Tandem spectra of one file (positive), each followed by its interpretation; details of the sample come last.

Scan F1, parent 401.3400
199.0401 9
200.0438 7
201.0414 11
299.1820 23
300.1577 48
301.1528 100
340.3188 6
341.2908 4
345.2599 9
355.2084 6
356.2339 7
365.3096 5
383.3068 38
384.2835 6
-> Tentative composition C27H45O2+. This scan alone may not settle the call. Some main peaks are unassigned, so the spectrum may be mixed. Retention 15.2 min.

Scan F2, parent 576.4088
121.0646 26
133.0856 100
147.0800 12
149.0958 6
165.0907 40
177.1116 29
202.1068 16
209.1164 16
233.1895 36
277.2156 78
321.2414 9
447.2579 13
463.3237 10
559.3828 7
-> Tentatively Anapoe-X-114, CC(C)(C)CC(C)(C)c1ccc(OCCOCCOCCOCCOCCOCCOCCOCCO)cc1 (C30H54O9, [M+NH4]+). Retention 15.5 min.
Annotated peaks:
121.0646 = C8H9O+
133.0856 = C6H13O3+
147.0800 = C10H11O+
149.0958 = C10H13O+
165.0907 = C10H13O2+
177.1116 = C8H17O4+
202.1068 = C9H16NO4+
209.1164 = C12H17O3+
233.1895 = C16H25O+
277.2156 = C18H29O2+
447.2579 = C22H39O9+ (C8H19N lost)
463.3237 = C24H47O8+ (C6H11NO lost)
559.3828 = C30H55O9+ (NH3 lost)
Ranked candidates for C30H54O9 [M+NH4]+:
0.60 Anapoe-X-114, CC(C)(C)CC(C)(C)c1ccc(OCCOCCOCCOCCOCCOCCOCCOCCO)cc1
0.40 something else

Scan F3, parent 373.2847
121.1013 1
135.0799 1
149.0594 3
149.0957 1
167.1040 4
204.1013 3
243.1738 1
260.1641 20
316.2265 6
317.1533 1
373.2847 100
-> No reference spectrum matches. Ranked ion formulas (unconfirmed): C23H37N2O2+ (76% of fragment height). Retention 15.5 min.

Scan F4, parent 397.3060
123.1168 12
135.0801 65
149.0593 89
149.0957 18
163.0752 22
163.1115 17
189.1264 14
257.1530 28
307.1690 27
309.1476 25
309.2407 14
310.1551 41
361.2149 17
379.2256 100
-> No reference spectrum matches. No formula scored well. By mass alone: 123.1168 C9H15+. Retention 15.9 min.

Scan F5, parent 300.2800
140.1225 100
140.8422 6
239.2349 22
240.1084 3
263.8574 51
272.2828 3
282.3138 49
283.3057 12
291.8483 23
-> Tentative composition C18H36NO2+. What was isolated is the M+2 isotope of that ion. Retention 15.9 min.

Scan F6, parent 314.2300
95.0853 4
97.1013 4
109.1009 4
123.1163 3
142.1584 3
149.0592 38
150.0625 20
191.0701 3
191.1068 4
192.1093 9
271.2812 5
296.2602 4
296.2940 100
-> Tentative composition C17H32NO4+. This spectrum alone may not be enough to confirm it. Retention 16.3 min.

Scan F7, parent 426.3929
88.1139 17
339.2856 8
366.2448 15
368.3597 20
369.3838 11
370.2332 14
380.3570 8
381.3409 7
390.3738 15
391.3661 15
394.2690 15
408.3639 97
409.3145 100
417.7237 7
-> Tentative composition C26H52NO3+. This scan alone may not settle the call. Some main peaks are unassigned, so the spectrum may be mixed. Retention 16.5 min.

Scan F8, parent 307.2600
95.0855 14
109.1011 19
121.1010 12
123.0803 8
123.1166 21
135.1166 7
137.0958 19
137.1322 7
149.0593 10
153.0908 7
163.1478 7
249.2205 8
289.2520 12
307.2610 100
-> Likely formula C20H34O2 ([M+H]+, ion C20H35O2+). Retention 16.7 min.
Annotated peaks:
95.0855 = C7H11+
109.1011 = C8H13+ (C12H22O2 lost)
121.1010 = C9H13+ (C11H22O2 lost)
123.0803 = C8H11O+ (C12H24O lost)
123.1166 = C9H15+ (C11H20O2 lost)
135.1166 = C10H15+ (C10H20O2 lost)
137.0958 = C9H13O+ (C11H22O lost)
137.1322 = C10H17+ (C10H18O2 lost)
153.0908 = C9H13O2+ (C11H22 lost)
163.1478 = C12H19+ (C8H16O2 lost)
249.2205 = C17H29O+ (C3H6O lost)
289.2520 = C20H33O+ (H2O lost)
307.2610 = C20H35O2+ precursor

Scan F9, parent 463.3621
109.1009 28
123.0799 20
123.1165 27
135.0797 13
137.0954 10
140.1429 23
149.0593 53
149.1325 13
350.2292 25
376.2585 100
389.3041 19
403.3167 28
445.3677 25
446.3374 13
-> Tentative composition C26H47N4O3+. Retention 17.5 min.
Annotated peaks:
109.1009 = C8H13+
123.0799 = C8H11O+
123.1165 = C9H15+
135.0797 = C9H11O+
137.0954 = C9H13O+
140.1429 = C9H18N+
149.0593 = C9H9O2+
149.1325 = C11H17+
350.2292 = C18H30N4O3+•
376.2585 = C21H34N3O3+ (C5H13N lost)
403.3167 = C24H41N3O2+•
446.3374 = C26H44N3O3+ (NH3 lost)

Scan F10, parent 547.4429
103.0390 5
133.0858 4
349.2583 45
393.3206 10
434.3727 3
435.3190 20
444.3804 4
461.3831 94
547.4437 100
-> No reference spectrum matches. Ranked ion formulas (unconfirmed): C33H59N2O4+ (86% of fragment height). By mass alone: 103.0390 C4H7O3+. Retention 17.8 min.

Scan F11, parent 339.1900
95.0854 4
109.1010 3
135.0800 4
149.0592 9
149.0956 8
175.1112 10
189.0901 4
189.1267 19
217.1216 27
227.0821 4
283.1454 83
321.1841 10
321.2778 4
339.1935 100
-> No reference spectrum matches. Ranked ion formulas (unconfirmed): C15H32O6P+ (84% of fragment height). Retention 18.1 min.

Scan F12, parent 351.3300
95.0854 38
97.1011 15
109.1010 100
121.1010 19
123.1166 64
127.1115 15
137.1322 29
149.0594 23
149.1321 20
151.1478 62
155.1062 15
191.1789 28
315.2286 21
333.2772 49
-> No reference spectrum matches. No formula scored well. By mass alone: 151.1478 C11H19+, 149.1321 C11H17+, 137.1322 C10H17+, 123.1166 C9H15+, 121.1010 C9H13+, 109.1010 C8H13+, 97.1011 C7H13+, 95.0854 C7H11+. Retention 18.4 min.

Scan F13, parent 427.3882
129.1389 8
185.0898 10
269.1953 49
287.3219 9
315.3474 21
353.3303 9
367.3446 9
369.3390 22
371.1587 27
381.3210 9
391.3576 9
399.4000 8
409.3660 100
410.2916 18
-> Tentative composition C25H51N2O3+. This scan alone may not settle the call. Some main peaks are unassigned, so the spectrum may be mixed. Retention 18.8 min.

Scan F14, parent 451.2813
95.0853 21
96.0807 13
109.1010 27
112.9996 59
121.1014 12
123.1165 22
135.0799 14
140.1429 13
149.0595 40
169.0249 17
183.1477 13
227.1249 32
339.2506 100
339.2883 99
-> Likely formula C22H43O7P ([M+H]+, ion C22H44O7P+). Retention 19.0 min.
Annotated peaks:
95.0853 = C7H11+
109.1010 = C8H13+
112.9996 = CH6O4P+
121.1014 = C9H13+
123.1165 = C9H15+
135.0799 = C9H11O+
149.0595 = C9H9O2+
169.0249 = C4H10O5P+
339.2506 = C20H35O4+ (C2H9O3P lost)
339.2883 = C21H39O3+ (CH5O4P lost)
Ranked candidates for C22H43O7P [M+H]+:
0.44 CCCCCCCCC=CCCCCCCCC(=O)OCC(O)COP(=O)(O)OC
0.09 CCCCCCCCC=CCCCCCCCC(=O)OC(CO)COP(=O)(O)OC
0.47 something else

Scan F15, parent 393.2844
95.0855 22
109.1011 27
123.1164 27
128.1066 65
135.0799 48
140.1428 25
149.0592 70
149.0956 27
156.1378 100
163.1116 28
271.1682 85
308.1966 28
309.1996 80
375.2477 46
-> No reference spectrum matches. No formula scored well. By mass alone: 140.1428 C9H18N+, 123.1164 C9H15+, 109.1011 C8H13+, 95.0855 C7H11+. Retention 19.5 min.

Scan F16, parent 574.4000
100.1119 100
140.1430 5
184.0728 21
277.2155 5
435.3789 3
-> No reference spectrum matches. No formula scored well. By mass alone: 140.1430 C9H18N+, 100.1119 C6H14N+. Retention 19.5 min.

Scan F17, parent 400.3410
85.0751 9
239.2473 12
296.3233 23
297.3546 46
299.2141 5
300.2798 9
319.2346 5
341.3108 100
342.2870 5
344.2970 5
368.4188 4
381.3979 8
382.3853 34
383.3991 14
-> Tentative composition C23H46NO4+. Some main peaks are unassigned, so the spectrum may be mixed. Retention 19.5 min.

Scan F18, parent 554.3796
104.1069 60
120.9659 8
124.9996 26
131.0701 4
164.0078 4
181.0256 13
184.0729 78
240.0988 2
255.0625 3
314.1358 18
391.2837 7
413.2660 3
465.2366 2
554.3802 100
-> Tentative composition C27H57NO8P+. Class: Glycerophospholipids. Retention 20.4 min.
Annotated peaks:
104.1069 = C5H14NO+
124.9996 = C2H6O4P+
131.0701 = C6H11O3+
181.0256 = C5H10O5P+
184.0729 = C5H15NO4P+
314.1358 = C11H25NO7P+
391.2837 = C24H39O4+ (C3H18NO4P lost)
554.3802 = C27H57NO8P+ precursor

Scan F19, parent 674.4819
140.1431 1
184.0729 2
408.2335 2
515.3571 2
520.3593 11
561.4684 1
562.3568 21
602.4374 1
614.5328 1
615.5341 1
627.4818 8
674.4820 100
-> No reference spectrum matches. Ranked ion formulas (unconfirmed): C36H68NO10+ (91% of fragment height). Retention 20.4 min.

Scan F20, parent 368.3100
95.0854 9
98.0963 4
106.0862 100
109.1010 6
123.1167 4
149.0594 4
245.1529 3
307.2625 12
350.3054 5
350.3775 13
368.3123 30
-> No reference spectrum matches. No formula scored well. By mass alone: 109.1010 C8H13+, 106.0862 C4H12NO2+, 95.0854 C7H11+. Retention 21.1 min.

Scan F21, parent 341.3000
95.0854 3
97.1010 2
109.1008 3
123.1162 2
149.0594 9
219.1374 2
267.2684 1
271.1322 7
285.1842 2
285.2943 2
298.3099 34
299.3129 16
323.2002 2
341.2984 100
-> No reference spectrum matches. No formula scored well. By mass alone: 109.1008 C8H13+, 95.0854 C7H11+. Retention 21.1 min.

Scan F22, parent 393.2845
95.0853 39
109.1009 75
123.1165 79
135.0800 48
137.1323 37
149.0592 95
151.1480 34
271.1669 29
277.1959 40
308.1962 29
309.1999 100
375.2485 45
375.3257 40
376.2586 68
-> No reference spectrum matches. No formula scored well. Neutral losses: NH3 to 376.2586. By mass alone: 151.1480 C11H19+, 137.1323 C10H17+, 123.1165 C9H15+, 109.1009 C8H13+, 95.0853 C7H11+. Retention 21.5 min.

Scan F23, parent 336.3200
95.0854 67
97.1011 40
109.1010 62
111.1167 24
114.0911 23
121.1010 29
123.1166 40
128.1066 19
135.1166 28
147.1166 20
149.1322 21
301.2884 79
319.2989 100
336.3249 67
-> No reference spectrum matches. No formula scored well. By mass alone: 135.1166 C10H15+, 123.1166 C9H15+, 121.1010 C9H13+, 111.1167 C8H15+, 109.1010 C8H13+, 97.1011 C7H13+, 95.0854 C7H11+. Retention 21.5 min.

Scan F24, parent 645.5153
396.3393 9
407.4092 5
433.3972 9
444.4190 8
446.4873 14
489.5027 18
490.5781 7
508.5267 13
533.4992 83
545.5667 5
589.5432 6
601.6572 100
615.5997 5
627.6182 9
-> Likely inorganic or metal-containing ion. Retention 21.8 min.

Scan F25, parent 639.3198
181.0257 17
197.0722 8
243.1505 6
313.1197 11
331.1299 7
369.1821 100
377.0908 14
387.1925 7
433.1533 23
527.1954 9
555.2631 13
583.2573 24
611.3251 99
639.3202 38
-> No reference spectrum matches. No formula scored well. Neutral losses: CO to 611.3251, C4H8 to 583.2573. Retention 21.8 min.

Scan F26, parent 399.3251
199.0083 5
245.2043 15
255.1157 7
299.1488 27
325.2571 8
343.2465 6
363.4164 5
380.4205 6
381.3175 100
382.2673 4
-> Ion formula C27H43O2+; adduct and structure open. This scan alone may not settle the call. Retention 22.3 min.

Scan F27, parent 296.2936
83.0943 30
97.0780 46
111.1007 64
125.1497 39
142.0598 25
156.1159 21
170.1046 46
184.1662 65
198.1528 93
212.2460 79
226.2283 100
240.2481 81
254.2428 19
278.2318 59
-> Tentative composition C19H38NO+. Some main peaks are unassigned, so the spectrum may be mixed. Retention 23.4 min.

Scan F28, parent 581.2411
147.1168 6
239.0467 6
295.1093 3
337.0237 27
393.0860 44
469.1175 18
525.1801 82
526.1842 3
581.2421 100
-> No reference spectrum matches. No formula scored well. Neutral losses: C4H8 to 525.1801. By mass alone: 147.1168 C11H15+. Retention 24.0 min.

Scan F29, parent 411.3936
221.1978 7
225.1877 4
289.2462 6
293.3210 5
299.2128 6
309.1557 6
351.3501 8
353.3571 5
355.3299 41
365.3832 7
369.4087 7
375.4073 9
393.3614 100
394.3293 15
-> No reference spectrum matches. Ranked ion formulas (unconfirmed): C25H51N2O2+ (42% of fragment height). Retention 24.8 min.

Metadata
Source: Homo sapiens
Acquired on: LTQ Orbitrap Velos
Preparation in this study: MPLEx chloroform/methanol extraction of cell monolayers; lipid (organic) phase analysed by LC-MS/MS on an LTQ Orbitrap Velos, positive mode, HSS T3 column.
Study design: Lipidomics of primary human airway epithelial cells infected with icMERS-CoV or mock-infected, sampled over a 0-48 h time course. The study asks how the host lipid profile changes during coronavirus infection.
Sample metadata: method: lipidomics LC-MS/MS positive mode, HSS T3 column, LTQ Orbitrap Velos; time: 0 h; material: primary human airway epithelial cells; treatment: mock infection
Study: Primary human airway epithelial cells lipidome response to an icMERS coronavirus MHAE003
